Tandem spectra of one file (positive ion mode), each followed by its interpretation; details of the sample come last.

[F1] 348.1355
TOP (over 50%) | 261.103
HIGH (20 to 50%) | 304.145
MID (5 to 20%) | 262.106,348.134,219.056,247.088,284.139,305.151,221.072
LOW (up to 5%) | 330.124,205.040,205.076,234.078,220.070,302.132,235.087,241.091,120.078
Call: [M+H]+ of C17H18FN3O4, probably Ofloxacin impurity e, CC1COc2c(N3CCNCC3)c(F)cc3c(=O)c(C(=O)O)cn1c23. Estimated probability 0.76. Retention time: 166 s.
Ranked candidates for C17H18FN3O4 [M+H]+: Ofloxacin impurity e, CC1COc2c(N3CCNCC3)c(F)cc3c(=O)c(C(=O)O)cn1c23: 0.76; none of these: 0.24
Peak formulas, by exact mass: 348.134 C17H19FN3O4+ (precursor); 330.124 C17H17FN3O3+ loss of H2O; 304.145 C16H19FN3O2+ loss of CO2; 261.103 C14H14FN2O2+ loss of C3H5NO2; 221.072 C11H10FN2O2+ loss of C6H9NO2; 219.056 C11H8FN2O2+ loss of C6H11NO2

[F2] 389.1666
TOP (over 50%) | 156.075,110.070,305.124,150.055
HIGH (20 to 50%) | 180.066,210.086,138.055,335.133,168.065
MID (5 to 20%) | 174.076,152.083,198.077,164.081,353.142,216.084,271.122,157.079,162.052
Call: Likely formula C15H24N4O8 ([M+H]+, ion C15H25N4O8+). Class: Peptidomimetics. Estimated probability 0.98. Retention time: 13 s.
Ranked candidates for C15H24N4O8 [M+H]+: O=C(CCNCC(=O)C(O)C(O)C(O)CO)NC(Cc1cnc[nH]1)C(=O)O (in silico): 0.17; O=C(CCNCC1(O)OC(CO)C(O)C1O)NC(Cc1cnc[nH]1)C(=O)O (in silico): 0.03; none of these: 0.80
Peak formulas, by exact mass: 353.142 C15H21N4O6+ loss of 2 H2O; 335.133 C15H19N4O5+ loss of 3 H2O; 305.124 C14H17N4O4+ loss of CH8O4; 271.122 C7H19N4O7+ loss of C8H6O; 210.086 C9H12N3O3+ loss of C6H13NO5; 198.077 C12H10N2O+•; 174.076 C7H12NO4+; 168.065 C8H10NO3+; 164.081 C8H10N3O+; 152.083 C9H12O2+•; 150.055 C8H8NO2+; 110.070 C5H8N3+

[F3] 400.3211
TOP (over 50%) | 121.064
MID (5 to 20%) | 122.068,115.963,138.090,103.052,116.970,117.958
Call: Formula candidates: C26H42NO2+, score 0.39. Retention time: 468 s.

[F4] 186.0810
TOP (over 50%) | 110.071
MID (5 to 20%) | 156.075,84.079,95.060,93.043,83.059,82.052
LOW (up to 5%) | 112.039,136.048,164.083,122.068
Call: Small ions: 95.060 C5H7N2+, 93.043 C5H5N2+. Formula candidates: C6H12N5S+, score 0.42. Retention time: 12 s.

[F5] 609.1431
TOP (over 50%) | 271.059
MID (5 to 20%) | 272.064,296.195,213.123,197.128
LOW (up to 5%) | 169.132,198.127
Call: Ion formula probably C27H29O16+. Estimated probability 0.72. Retention time: 194 s.
Ranked candidates for C27H28O16 [M+H]+: Apigenin 7-glucuronosyl-glucoside, O=C(O)C1OC(OCC2OC(Oc3cc(O)c4c(=O)cc(-c5ccc(O)cc5)oc4c3)C(O)C(O)C2O)C(O)C(O)C1O: 0.11; O=C(O)C1OC(Oc2cc3oc(-c4ccccc4)cc(=O)c3c(O)c2OC2OC(CO)C(O)C(O)C2O)C(O)C(O)C1O: 0.06; O=C(OC1OC(CO)C(O)C(O)C1O)C1OC(Oc2cc(O)c3c(=O)cc(-c4ccc(O)cc4)oc3c2)C(O)C(O)C1O: 0.05; none of these: 0.78
Peak formulas, by exact mass: 271.059 C15H11O5+

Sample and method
Sample origin: Homo sapiens
Acquired on: impact
Sample metadata: material: feces; treatment: surgery (ileocolonic resection or colectomy); clinical group: Crohn's disease
Project: SEED Grants - IBD Fecal
MassIVE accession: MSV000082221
